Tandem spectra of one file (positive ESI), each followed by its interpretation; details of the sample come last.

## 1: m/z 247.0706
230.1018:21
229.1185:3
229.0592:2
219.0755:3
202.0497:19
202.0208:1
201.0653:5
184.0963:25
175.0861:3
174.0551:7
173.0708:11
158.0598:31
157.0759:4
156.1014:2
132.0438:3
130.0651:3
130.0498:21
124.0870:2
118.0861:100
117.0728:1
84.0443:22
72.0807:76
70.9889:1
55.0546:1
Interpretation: Best ion formula, uncertain: C12H11N2O4+. A better scan would help confirm this. RT 440 s.

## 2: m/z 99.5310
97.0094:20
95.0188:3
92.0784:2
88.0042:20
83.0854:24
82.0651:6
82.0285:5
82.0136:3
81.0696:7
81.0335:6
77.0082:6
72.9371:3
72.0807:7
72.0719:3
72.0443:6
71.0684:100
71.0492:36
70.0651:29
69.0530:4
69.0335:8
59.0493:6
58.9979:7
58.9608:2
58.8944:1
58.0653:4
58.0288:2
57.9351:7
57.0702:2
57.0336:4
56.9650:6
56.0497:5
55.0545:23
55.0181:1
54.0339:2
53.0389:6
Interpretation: No formula scored well. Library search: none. RT 442 s.

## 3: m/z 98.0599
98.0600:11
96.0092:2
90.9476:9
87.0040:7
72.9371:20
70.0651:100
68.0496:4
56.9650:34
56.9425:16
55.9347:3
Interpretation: [M+H-H2O]+ of C5H9NO2; a weak lead is Proline, O=C(O)C1CCCN1 or something close to it. Estimated probability 0.66. RT 445 s.
Structure candidates for C5H9NO2 [M+H-H2O]+, most likely first: Proline, O=C(O)C1CCCN1 (0.43) | other (0.57)
Peak formulas, by exact mass: 68.0496: C4H6N+ loss of CH2O | 70.0651: C4H8N+ loss of CO | 98.0600: C5H8NO+ (precursor)

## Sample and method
Organism: Homo sapiens
This injection: method: LC-MS/MS positive, data-dependent MS2 setting IE2; material: serum
Project: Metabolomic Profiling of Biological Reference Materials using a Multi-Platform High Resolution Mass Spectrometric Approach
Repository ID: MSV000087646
